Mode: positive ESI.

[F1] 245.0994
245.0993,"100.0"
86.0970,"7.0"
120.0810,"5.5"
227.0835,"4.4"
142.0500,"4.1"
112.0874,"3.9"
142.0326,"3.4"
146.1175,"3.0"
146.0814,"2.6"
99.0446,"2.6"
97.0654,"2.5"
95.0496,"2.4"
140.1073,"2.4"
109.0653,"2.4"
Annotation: By mass alone: 140.1073 C8H14NO+, 120.0810 C8H10N+, 109.0653 C7H9O+, 95.0496 C6H7O+. Possible markers: 120.0810 (phenylalanine immonium). RT = 1.9 min

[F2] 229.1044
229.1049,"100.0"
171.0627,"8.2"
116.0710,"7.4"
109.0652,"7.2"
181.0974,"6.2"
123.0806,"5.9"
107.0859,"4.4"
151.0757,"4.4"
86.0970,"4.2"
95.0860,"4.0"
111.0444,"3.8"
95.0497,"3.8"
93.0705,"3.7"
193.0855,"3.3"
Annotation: By mass alone: 93.0705 C7H9+. RT = 1.9 min

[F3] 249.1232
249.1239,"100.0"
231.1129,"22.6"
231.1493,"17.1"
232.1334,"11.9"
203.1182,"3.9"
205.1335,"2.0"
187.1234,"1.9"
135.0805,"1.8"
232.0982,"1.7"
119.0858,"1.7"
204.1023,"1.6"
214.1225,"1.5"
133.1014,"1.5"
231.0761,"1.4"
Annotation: The ion is C13H17N2O3+. RT = 2.0 min

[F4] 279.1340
279.1352,"100.0" precursor
261.1232,"24.8"
219.0574,"8.8"
149.0233,"7.2" C8H5O3+
163.0870,"6.4" C9H11N2O+
123.0808,"6.2"
247.1077,"4.9" C13H15N2O3+ (loss of CH4O)
233.1329,"4.4"
235.1450,"4.3" C13H19N2O2+ (loss of CO2)
152.0709,"4.0" C8H10NO2+
127.0390,"3.9" C6H7O3+
97.0655,"3.7" C6H9O+
216.1018,"3.4" C13H14NO2+ (loss of CH5NO2)
262.1044,"3.4"
Annotation: Tentative composition C14H19N2O4+. Confidence 0.57. RT = 2.0 min

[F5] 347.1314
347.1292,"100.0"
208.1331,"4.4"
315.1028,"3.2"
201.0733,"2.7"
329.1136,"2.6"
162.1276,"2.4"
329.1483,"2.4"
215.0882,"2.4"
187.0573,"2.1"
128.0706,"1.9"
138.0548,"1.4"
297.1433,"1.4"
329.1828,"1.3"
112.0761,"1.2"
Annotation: Neutral losses: C6H10O4 to 201.0733. By mass alone: 128.0706 C6H10NO2+, 112.0761 C6H10NO+. RT = 2.0 min

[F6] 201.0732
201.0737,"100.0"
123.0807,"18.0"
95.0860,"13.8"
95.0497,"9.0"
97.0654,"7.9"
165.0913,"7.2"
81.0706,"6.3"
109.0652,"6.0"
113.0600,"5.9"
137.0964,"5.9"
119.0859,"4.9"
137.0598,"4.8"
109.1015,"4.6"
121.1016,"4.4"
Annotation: Unknown. RT = 2.1 min

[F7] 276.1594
276.1607,"100.0" precursor
85.0290,"98.8" C4H5O2+
115.0215,"19.4"
217.0531,"13.3"
258.1485,"3.8"
144.1022,"3.3"
87.0269,"3.1"
Annotation: Tentative composition C16H22NO3+. Confidence 0.81. RT = 2.1 min

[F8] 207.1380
149.0962,"100.0" C10H13O+ (loss of C3H6O)
207.1382,"45.3" precursor
189.1020,"7.1"
163.0864,"5.4"
119.0857,"5.1" C9H11+ (loss of C4H8O2)
147.1168,"4.2" C11H15+ (loss of C2H4O2)
147.0805,"3.6"
161.0961,"3.6"
189.1277,"3.6"
105.0704,"3.3"
109.0652,"3.3"
121.1016,"3.1"
Annotation: The ion is C13H19O2+. A better scan would help confirm this. Confidence 0.98. RT = 2.3 min

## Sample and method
Source given for the study: environmental samples
Acquired on: Q Exactive
Extract: PPL solid-phase extraction
Material: seawater dissolved organic matter
Data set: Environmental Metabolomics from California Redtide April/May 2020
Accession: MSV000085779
